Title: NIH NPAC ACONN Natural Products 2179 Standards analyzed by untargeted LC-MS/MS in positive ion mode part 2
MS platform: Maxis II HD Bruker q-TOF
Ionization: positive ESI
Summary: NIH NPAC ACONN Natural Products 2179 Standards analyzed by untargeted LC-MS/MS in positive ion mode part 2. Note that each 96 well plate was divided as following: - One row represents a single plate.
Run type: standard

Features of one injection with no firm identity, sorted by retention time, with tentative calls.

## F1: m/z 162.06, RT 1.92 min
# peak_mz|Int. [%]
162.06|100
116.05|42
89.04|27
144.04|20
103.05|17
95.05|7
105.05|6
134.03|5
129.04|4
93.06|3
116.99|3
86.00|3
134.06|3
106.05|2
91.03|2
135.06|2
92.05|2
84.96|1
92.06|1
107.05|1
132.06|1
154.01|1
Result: Likely formula C9H7NO2 ([M+H]+, ion C9H8NO2+).
Chance of each structure for C9H7NO2 [M+H]+: 2,8-Quinolinediol, O=c1ccc2cccc(O)c2[nH]1 (0.07); Jineol, Oc1cnc2c(O)cccc2c1 (0.03); other (0.90)

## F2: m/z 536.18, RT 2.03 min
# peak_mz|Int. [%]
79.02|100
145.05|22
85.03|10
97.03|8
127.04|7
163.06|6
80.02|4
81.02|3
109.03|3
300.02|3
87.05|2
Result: Best ion formula, uncertain: C18H34NO17+.

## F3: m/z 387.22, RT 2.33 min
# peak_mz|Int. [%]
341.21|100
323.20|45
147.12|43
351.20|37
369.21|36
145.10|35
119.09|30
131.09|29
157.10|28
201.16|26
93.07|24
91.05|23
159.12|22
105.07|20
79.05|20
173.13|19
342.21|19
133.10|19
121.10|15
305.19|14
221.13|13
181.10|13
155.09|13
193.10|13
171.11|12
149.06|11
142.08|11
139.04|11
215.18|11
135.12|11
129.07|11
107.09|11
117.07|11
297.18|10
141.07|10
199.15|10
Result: Best ion formula, uncertain: C23H31O5+.

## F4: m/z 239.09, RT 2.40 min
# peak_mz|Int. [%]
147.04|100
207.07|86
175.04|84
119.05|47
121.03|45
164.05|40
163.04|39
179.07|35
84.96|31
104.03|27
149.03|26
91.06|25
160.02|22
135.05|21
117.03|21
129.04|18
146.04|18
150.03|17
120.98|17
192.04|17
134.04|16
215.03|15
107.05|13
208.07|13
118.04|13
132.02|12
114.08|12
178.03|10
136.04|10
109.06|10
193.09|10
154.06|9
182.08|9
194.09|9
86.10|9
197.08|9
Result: [M+H]+ of C12H14O5; probably Methyl sinapate, COC(=O)C=Cc1cc(OC)c(O)c(OC)c1 or a near isomer. Class: Cinnamic acids and derivatives.
Chance of each structure for C12H14O5 [M+H]+: Methyl sinapate, COC(=O)C=Cc1cc(OC)c(O)c(OC)c1 (0.47); methyl 3-(3-hydroxy-2,4-dimethoxyphenyl)prop-2-enoate, COC(=O)C=Cc1ccc(OC)c(O)c1OC (0.04); other (0.49)

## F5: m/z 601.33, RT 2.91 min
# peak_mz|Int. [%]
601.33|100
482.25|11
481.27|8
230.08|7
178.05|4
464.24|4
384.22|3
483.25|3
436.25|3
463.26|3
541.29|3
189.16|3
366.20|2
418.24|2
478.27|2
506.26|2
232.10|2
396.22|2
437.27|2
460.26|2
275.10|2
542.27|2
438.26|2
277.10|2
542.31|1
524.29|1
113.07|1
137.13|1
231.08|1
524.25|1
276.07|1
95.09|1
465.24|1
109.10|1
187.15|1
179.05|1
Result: Best ion formula, uncertain: C29H46N4NaO8+. Another ion of the same compound would help confirm this.

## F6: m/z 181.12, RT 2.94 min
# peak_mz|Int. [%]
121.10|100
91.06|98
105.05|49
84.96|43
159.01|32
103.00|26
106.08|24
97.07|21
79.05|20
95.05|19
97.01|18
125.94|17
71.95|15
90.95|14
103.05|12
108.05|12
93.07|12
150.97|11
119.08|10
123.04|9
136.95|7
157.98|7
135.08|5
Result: Best ion formula, uncertain: C11H17O2+.

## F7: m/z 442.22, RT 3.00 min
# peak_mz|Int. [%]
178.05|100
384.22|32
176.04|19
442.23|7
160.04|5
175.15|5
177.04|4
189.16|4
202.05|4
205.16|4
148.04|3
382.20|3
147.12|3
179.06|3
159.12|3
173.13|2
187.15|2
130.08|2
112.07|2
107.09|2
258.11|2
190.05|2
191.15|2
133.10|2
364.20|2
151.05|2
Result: Likely formula C25H31NO6 ([M+H]+, ion C25H32NO6+).

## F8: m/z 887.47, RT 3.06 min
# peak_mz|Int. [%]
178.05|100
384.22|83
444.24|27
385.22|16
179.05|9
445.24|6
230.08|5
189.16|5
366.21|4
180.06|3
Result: Best ion formula, uncertain: C50H67N2O12+. Another ion of the same compound would help confirm this.

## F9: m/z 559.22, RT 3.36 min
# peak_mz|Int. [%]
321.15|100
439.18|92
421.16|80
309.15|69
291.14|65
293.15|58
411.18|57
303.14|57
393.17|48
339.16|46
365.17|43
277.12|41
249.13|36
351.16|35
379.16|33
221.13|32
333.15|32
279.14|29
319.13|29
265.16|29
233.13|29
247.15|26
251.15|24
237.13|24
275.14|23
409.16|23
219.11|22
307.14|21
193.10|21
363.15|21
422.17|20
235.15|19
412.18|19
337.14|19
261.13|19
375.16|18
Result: Best ion formula, uncertain: C29H35O11+.
Chance of each structure for C29H34O11 [M+H]+: C=C1C2(CCC(=O)OC2(C)C)CC(OC(C)=O)C2(C)C13OC14C(=O)OC(C)(C(=C)C12C(=O)OC4C)C3OC(C)=O (0.15); other (0.85)

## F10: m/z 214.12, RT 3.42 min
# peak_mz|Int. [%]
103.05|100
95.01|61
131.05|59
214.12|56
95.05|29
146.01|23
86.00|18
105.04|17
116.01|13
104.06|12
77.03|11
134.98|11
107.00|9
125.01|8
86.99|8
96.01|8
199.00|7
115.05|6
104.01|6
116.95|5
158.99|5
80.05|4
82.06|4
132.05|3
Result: Best ion formula, uncertain: C14H16NO+. A better scan would help confirm this.

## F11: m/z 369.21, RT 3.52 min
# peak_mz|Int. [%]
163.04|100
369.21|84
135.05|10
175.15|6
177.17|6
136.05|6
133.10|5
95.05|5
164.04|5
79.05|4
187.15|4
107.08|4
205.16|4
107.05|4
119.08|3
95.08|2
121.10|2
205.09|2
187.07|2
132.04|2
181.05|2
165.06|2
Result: Best ion formula, uncertain: C23H29O4+.
